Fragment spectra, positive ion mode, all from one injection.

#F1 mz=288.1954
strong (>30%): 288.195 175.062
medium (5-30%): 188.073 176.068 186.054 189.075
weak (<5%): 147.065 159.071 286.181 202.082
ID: Composition C18H26NO2+; not identified further. This scan alone may not settle the call. Elutes at 646 s.

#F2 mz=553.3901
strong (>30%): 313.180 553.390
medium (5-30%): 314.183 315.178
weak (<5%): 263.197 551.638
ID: C30H58NaO5S+; most likely C30H58O5S as [M+Na]+. No structure assigned. Estimated probability 0.71. Elutes at 644 s.
Annotated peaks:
263.197 = C15H28NaO2+
313.180 = C15H30NaO3S+
553.390 = precursor
Candidates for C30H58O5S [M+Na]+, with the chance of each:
Didodecyl 3,3'-sulphinylbispropionate, CCCCCCCCCCCCOC(=O)CC[S+]([O-])CCC(=O)OCCCCCCCCCCCC (0.37)
not listed (0.63)

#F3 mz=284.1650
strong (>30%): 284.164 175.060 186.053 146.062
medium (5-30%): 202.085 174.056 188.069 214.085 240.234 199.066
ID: Probably not a sample metabolite as such: calcium adduct ion, CaC15H27NNa+. Estimated probability 0.55. Elutes at 655 s.

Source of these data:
Source: Pseudomonas aeruginosa
Instrument: impact
Study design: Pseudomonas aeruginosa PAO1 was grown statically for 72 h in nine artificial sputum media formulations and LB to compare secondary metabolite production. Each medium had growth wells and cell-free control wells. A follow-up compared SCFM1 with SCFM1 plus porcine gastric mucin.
Medium: Cordwell artificial sputum medium
Setting: static 24-well plate, 37 C
Porcine gastric mucin % w/v: 1
Time: 72 h
Strain: PAO1
Dataset: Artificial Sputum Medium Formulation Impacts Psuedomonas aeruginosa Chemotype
Keywords: artificial sputum medium, ASM, Biofilm
Repository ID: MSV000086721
